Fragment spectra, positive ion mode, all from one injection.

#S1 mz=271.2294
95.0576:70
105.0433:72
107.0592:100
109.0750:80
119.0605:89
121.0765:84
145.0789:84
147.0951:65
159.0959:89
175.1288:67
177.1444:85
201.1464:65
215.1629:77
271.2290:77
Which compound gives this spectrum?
No annotation. Retention time: 7.6 min.

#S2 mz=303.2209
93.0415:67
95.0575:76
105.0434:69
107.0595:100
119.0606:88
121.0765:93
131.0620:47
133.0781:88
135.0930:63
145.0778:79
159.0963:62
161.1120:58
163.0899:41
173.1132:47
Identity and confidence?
No confident match or formula. Retention time: 7.6 min.

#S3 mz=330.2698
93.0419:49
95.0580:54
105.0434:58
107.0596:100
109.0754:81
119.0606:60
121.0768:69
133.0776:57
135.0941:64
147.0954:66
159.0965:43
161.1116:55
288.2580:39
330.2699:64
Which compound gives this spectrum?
Mass differences fit C2H2O to 288.2580. By mass alone: 119.0606 C7H7N2+. Retention time: 7.6 min.

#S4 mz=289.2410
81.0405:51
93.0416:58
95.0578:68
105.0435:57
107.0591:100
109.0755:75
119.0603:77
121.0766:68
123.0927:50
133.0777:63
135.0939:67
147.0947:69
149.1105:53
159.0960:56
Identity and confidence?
By mass alone: 121.0766 C7H9N2+. Retention time: 7.6 min.

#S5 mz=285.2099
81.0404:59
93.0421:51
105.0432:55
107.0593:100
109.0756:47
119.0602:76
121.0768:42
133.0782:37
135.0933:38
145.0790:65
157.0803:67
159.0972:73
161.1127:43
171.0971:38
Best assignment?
By mass alone: 109.0756 C6H9N2+. Retention time: 7.6 min.

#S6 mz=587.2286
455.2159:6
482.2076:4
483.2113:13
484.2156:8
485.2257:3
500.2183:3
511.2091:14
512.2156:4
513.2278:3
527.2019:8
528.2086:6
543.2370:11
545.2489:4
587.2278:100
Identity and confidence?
Mass differences fit CO2 to 543.2370, C2H2O3 to 513.2278. Retention time: 7.7 min.

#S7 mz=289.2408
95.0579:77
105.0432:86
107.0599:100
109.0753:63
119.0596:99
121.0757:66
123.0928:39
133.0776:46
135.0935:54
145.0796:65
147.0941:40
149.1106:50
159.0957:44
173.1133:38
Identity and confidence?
Unassigned. Retention time: 7.7 min.

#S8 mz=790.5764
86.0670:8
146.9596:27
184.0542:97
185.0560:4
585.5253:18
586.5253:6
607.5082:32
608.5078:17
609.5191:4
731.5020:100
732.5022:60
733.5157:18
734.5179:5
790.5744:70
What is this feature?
Tentative composition C46H81NO7P+. The call may need more than this one scan. Retention time: 7.7 min.
Fragment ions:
- 790.5744 = C46H81NO7P+ (precursor)
- 733.5157 = C43H74O7P+ loss of C3H7N
- 731.5020 = C43H72O7P+ loss of C3H9N
- 585.5253 = C39H69O3+

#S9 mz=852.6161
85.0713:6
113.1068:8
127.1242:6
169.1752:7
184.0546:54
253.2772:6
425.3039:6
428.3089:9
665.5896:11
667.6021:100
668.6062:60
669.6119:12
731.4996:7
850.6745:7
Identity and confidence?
Tentative composition C48H87NO9P+. Retention time: 7.8 min.

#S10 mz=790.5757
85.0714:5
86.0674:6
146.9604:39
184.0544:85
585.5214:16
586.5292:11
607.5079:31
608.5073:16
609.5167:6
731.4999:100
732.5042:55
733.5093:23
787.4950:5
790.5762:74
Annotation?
Tentative composition C46H81NO7P+. The call may need more than this one scan. Retention time: 7.8 min.

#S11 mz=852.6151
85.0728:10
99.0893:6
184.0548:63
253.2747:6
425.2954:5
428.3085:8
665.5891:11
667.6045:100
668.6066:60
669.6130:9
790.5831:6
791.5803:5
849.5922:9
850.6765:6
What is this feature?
Tentative composition C48H87NO9P+. Retention time: 7.8 min.

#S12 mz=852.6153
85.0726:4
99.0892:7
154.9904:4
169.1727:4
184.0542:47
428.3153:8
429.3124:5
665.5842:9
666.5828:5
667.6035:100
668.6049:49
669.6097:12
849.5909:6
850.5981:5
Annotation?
Tentative composition C48H87NO9P+. Retention time: 7.8 min.

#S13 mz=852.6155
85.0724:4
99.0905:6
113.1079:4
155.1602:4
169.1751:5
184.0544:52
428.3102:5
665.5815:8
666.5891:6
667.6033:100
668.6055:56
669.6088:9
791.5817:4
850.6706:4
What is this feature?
Tentative composition C48H87NO9P+. Retention time: 7.9 min.

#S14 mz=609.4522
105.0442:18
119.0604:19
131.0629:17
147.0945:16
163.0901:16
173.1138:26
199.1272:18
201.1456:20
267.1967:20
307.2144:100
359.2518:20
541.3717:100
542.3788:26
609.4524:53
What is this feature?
By mass alone: 119.0604 C7H7N2+, 105.0442 C6H5N2+. Retention time: 8.0 min.

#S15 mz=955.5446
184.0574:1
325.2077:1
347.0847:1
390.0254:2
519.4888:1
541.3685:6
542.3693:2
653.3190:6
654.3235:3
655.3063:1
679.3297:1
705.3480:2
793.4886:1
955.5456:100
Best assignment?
Mass differences fit C6H10O5 to 793.4886. Retention time: 8.0 min.

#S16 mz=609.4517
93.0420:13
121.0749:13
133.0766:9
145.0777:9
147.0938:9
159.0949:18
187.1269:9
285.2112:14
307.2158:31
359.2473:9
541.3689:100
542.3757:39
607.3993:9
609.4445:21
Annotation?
By mass alone: 133.0766 C8H9N2+. Retention time: 8.0 min.

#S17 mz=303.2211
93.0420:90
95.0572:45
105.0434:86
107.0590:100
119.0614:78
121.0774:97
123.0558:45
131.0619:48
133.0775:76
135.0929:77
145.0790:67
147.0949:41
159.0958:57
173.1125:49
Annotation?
No confident match or formula. Retention time: 8.1 min.

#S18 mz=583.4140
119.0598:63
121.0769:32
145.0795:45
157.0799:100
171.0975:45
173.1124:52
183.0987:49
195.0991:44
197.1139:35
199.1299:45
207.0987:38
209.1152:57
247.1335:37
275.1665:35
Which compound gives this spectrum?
By mass alone: 119.0598 C7H7N2+. Retention time: 8.2 min.

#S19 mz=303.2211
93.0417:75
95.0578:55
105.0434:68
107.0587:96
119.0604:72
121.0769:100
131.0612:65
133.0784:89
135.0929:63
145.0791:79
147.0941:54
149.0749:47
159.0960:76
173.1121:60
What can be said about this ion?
Not annotated. Retention time: 8.2 min.

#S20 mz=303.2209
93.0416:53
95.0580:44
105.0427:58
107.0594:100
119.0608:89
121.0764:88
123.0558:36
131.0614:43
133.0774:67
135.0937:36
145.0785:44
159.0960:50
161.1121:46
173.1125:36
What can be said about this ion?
Not annotated. Retention time: 8.2 min.

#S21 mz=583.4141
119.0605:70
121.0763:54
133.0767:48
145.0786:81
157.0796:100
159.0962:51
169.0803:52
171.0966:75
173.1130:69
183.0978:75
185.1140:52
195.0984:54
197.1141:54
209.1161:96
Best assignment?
By mass alone: 121.0763 C7H9N2+, 119.0605 C7H7N2+. Retention time: 8.2 min.

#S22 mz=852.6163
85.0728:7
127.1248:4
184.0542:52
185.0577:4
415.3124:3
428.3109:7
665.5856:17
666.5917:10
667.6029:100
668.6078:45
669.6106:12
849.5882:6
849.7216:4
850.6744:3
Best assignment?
Tentative composition C48H87NO9P+. Retention time: 8.3 min.
Fragment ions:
- 667.6029 = C45H79O3+

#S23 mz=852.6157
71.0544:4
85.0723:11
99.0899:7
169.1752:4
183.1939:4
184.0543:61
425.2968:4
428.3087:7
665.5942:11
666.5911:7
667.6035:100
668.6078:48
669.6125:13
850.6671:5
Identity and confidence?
Tentative composition C48H87NO9P+. Retention time: 8.4 min.
Fragment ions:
- 667.6035 = C45H79O3+

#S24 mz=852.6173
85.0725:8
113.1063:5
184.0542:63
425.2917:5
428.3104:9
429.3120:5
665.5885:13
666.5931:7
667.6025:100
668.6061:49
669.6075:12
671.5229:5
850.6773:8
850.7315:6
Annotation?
Tentative composition C48H87NO9P+. Retention time: 8.4 min.

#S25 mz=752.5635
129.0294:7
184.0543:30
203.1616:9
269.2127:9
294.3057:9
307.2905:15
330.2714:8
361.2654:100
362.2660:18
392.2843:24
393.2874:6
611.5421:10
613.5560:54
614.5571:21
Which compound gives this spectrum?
Tentative composition C43H79NO7P+. This scan alone may not settle the call. Retention time: 8.4 min.
Fragment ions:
- 613.5560 = C41H73O3+
- 611.5421 = C41H71O3+

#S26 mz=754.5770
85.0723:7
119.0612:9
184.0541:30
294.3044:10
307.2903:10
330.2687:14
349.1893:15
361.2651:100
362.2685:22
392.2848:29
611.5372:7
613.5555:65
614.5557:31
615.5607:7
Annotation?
Tentative composition C43H81NO7P+. Retention time: 8.4 min.
Fragment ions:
- 613.5555 = C41H73O3+

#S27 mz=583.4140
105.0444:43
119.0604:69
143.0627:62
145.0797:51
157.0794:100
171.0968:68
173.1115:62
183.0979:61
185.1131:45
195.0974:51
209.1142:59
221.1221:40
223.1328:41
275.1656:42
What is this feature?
By mass alone: 119.0604 C7H7N2+, 105.0444 C6H5N2+. Retention time: 8.4 min.

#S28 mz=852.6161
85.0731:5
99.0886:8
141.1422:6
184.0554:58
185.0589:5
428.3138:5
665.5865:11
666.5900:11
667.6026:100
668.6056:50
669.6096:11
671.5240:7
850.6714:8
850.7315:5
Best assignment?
Tentative composition C48H87NO9P+. Retention time: 8.5 min.

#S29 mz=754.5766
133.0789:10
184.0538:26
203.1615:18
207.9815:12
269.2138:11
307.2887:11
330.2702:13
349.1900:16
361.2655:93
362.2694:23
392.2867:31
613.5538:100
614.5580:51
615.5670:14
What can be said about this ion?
Tentative composition C43H81NO7P+. Retention time: 8.5 min.

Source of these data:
Species: Sarcophyton glaucum
Instrument: maXis
Material: soft coral tissue, dried
Extract: dichloromethane-methanol (1:1)
Genotype: clade F
Latitude and longitude as deposited: 7.70 N, 134.56 E
Method: C18 reverse phase, ESI positive, maXis
Dataset: Sarcophyton coral samples from Palau
Tags: coral
